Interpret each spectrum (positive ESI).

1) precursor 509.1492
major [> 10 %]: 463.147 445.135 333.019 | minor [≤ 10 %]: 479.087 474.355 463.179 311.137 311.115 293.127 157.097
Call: Neutral losses: CH2O2 to 463.147, CH2O2 + H2O to 445.135. No confident formula. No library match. Observed at 380 s.

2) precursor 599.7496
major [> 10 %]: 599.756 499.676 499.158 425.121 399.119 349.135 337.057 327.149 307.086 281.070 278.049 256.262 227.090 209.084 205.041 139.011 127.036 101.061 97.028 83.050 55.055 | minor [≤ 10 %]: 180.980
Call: Low-mass fragments fit 101.061 C5H9O2+, 55.055 C4H7+. No confident formula. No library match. Observed at 390 s.

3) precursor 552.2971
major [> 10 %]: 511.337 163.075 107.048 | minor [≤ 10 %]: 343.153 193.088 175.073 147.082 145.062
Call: Best ion formula, uncertain: C32H42NO7+. A better scan would help confirm this. Much of the strong signal is not assigned to this ion. Observed at 378 s.

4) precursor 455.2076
major [> 10 %]: 455.208 [precursor] 437.196 [C26H29O6+ (H2O lost)] 399.144 [C22H23O7+ (C4H8 lost)] 381.139 223.096 [C12H15O4+] 221.118 [C13H17O3+] 205.124 [C13H17O2+] 205.088 [C12H13O3+] 203.107 [C13H15O2+] 177.055 [C10H9O3+] 163.038 [C9H7O3+] 151.038 [C8H7O3+] | minor [≤ 10 %]: 395.157 369.130 341.100 [C19H17O6+] 219.101 [C13H15O3+] 191.034 [C10H7O4+] 165.057 [C9H9O3+] 161.059 [C10H9O2+] 151.076 [C9H11O2+] 149.060 [C9H9O2+] 133.066 [C9H9O+]
Call: Ion C26H31O7+, likely [M+H]+ of C26H30O7; structure open. Likely class: Isoflavonoids. Observed at 389 s.

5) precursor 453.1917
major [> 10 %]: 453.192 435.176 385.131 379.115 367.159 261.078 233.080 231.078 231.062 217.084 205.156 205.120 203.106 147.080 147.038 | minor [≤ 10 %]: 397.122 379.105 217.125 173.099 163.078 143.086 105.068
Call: Composition C26H29O7+; not identified further. A better scan would help confirm this. Observed at 383 s.

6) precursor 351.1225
major [> 10 %]: 351.122 [precursor] 336.090 321.080 295.058 [C17H11O5+ (C4H8 lost)] 293.041 226.065 217.086 [C13H13O3+] 123.045 [C7H7O2+] | minor [≤ 10 %]: 281.043 [C16H9O5+ (C5H10 lost)] 229.085 [C14H13O3+] 147.044 [C9H7O2+] 131.082
Call: Best ion formula, uncertain: C21H19O5+. Observed at 392 s.

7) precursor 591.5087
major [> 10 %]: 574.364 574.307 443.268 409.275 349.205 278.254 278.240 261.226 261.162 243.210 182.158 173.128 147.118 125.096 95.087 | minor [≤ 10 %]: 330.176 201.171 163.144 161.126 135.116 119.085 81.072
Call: Best ion formula, uncertain: C36H67N2O4+. A better scan would help confirm this. Much of the strong signal is not assigned to this ion. Observed at 384 s.

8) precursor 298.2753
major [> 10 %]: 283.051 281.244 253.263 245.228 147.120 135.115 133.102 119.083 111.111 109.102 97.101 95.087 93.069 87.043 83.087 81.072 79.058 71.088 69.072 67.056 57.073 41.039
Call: Best ion formula, uncertain: C18H36NO2+. A better scan would help confirm this. Observed at 383 s.

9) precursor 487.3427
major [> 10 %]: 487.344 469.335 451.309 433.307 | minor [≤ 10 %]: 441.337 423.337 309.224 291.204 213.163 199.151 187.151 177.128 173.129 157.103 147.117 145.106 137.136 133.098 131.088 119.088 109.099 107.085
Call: Composition C30H47O5+; not identified further. Observed at 392 s.

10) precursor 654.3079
major [> 10 %]: 654.304 [precursor] 325.139 281.109 163.075 [C10H11O2+] 107.051 | minor [≤ 10 %]: 413.171 361.253 [C26H33O+] 275.104 207.100 [C12H15O3+] 189.100 189.086 147.079 145.071 133.064 [C9H9O+] 121.066 [C8H9O+] 119.048 [C8H7O+]
Call: Best ion formula, uncertain: C39H44NO8+. A better scan would help confirm this. Observed at 387 s.

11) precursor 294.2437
major [> 10 %]: 277.217 [C18H29O2+ (NH3 lost)] 259.213 221.119 205.160 [C14H21O+ (C4H11NO lost)] 187.150 165.057 161.134 [C12H17+] 145.103 [C11H13+] 135.120 133.101 [C10H13+] 131.086 [C10H11+] 121.103 [C9H13+] 119.087 [C9H11+] 107.086 [C8H11+] 105.070 [C8H9+] 95.086 [C7H11+] 93.072 [C7H9+] 91.056 81.072 [C6H9+] 79.056 [C6H7+] 77.041 67.056 [C5H7+]
Call: Best ion formula, uncertain: C18H32NO2+. Observed at 379 s.

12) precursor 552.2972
major [> 10 %]: 552.301 [precursor] 475.203 343.153 [C20H23O5+] 325.142 [C20H21O4+] 309.143 295.137 267.167 177.088 163.076 [C10H11O2+] 159.085 147.083 145.065 [C10H9O+] 133.065 [C9H9O+] 121.065 [C8H9O+] 119.048 [C8H7O+] 107.049 [C7H7O+] | minor [≤ 10 %]: 385.205 307.132 [C20H19O3+] 251.102 239.109 [C16H15O2+] 175.076 [C11H11O2+] 105.071 [C8H9+]
Call: Best ion formula, uncertain: C32H42NO7+. Observed at 387 s.

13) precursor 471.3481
major [> 10 %]: 453.195 411.182 397.129 219.103 [C13H15O3+] 177.090 [C11H13O2+] 163.040 [C9H7O3+] | minor [≤ 10 %]: 425.340 407.339 395.149 385.133 355.119 247.095 [C14H15O4+] 217.082 205.162 201.166 191.108 189.094 173.132 161.059 [C10H9O2+] 147.116 135.046 [C8H7O2+] 121.101
Call: Ion C30H47O4+, likely [M+H]+ of C30H46O4; structure open. Observed at 379 s.
Chance of each structure: euscaphic acid, CC1CCC2(C(=O)O)CCC3(C)C(=CCC4C5(C)CC(O)C(O)C(C)(C)C5CCC43C)C2C1(C)O as [M+H-H2O]+ (0.14); Goreishic acid I, CC1=C2C3=CCC4C5(C)CC(O)C(O)C(C)(C)C5CCC4(C)C3(C)CCC2(C(=O)O)CCC1C as [M+H]+ (0.07); Camaldulenic acid, CC1(C)CCC2(C(=O)O)CCC3(C)C(=C2C1)C=CC1C2(C)CC(O)C(O)C(C)(C)C2CCC13C as [M+H]+ (0.06); Lup-20(29)-en-28-oic acid, 2,3-dihydroxy-, C=C(C)C1CCC2(C(=O)O)CCC3(C)C(=CCC4C5(C)CC(O)C(O)C(C)(C)C5CCC43C)C12 as [M+H]+ (0.03); other (0.70)

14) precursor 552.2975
major [> 10 %]: 552.294 [precursor] 517.267 457.214 325.150 277.124 [C19H17O2+] 269.116 [C17H17O3+] 251.103 223.129 207.095 189.090 [C12H13O2+] 181.087 [C10H13O3+] 177.092 [C11H13O2+] 171.082 [C12H11O+] 163.076 [C10H11O2+] 159.081 [C11H11O+] 147.079 [C10H11O+] 145.065 [C10H9O+] 133.065 [C9H9O+] 121.066 [C8H9O+] 119.089 107.050 [C7H7O+] 105.070 [C8H9+]
Call: Best ion formula, uncertain: C32H42NO7+. A better scan would help confirm this. Observed at 391 s.

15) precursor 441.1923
major [> 10 %]: 441.190 [precursor] 423.183 [C25H27O6+ (H2O lost)] 423.170 367.119 [C21H19O6+ (C4H10O lost)] 355.110 349.107 331.102 321.116 313.069 [C17H13O6+] 307.101 281.119 [C18H17O3+] 215.106 [C14H15O2+] 179.037 173.097 [C12H13O+] 165.018 [C8H5O4+] 153.018 [C7H5O4+] 147.043 [C9H7O2+] | minor [≤ 10 %]: 423.207 313.115 279.066 [C17H11O4+] 255.137 [C17H19O2+] 161.064
Call: Composition C25H29O7+; not identified further. Likely class: Flavonoids. Observed at 382 s.

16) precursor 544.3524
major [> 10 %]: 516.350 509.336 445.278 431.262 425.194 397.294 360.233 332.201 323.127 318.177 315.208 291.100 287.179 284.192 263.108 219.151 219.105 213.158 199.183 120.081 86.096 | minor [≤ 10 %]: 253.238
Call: Low-mass fragments fit 86.096 C5H12N+. No confident formula. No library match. Observed at 385 s.

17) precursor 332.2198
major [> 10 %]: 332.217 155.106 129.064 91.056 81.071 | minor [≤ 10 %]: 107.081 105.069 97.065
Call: Composition C18H31NNaO3+; not identified further. This ion alone may not settle the call. Observed at 380 s.

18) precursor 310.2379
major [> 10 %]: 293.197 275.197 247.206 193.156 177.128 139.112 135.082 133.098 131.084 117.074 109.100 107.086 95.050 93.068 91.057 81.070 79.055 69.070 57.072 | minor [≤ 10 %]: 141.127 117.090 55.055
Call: Composition C18H32NO3+; not identified further. Observed at 392 s.

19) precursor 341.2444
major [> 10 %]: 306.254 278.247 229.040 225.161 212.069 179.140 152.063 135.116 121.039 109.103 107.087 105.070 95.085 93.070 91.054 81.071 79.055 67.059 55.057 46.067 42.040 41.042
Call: Low-mass fragments fit 109.103 C8H13+, 105.070 C8H9+, 81.071 C6H9+, 79.055 C6H7+, 46.067 C2H8N+. No confident formula. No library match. Observed at 391 s.

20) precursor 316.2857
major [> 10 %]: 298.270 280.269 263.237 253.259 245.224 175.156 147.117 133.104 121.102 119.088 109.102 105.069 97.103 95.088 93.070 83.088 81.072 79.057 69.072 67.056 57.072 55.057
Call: Best ion formula, uncertain: C18H38NO3+. Observed at 382 s.

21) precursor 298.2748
major [> 10 %]: 298.274 [precursor] 197.083 161.133 [C12H17+] 155.142 [C10H19O+] 137.134 [C10H17+] 133.103 [C10H13+] 123.116 [C9H15+] 109.100 [C8H13+] 95.087 91.056 [C7H7+] 81.072 79.054 [C6H7+] 71.091 71.085 [C5H11+] 69.070 [C5H9+] 67.056 [C5H7+] 55.056 [C4H7+] | minor [≤ 10 %]: 141.132 55.061 43.057
Call: Composition C18H36NO2+; not identified further. Observed at 391 s.

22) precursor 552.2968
major [> 10 %]: 552.303 [precursor] 343.155 [C20H23O5+] 325.141 [C20H21O4+] 307.133 [C20H19O3+] 295.139 177.091 [C11H13O2+] 163.075 [C10H11O2+] 159.082 [C11H11O+] 147.080 [C10H11O+] 145.066 [C10H9O+] 133.065 [C9H9O+] 121.065 [C8H9O+] 107.049 [C7H7O+] 105.071 [C8H9+] | minor [≤ 10 %]: 517.261 [C32H37O6+ (H2O + NH3 lost)] 309.148 [C20H21O3+] 269.116 [C17H17O3+] 267.156 203.107 [C13H15O2+] 189.091 [C12H13O2+] 181.087 [C10H13O3+] 119.086 [C9H11+]
Call: Best ion formula, uncertain: C32H42NO7+. Observed at 385 s.

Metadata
Source given for the study: unidentified soil organisms
Instrument: TripleTOF 5600
Sample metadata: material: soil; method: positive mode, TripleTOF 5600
Dataset: Nitrogen deposition soil samples
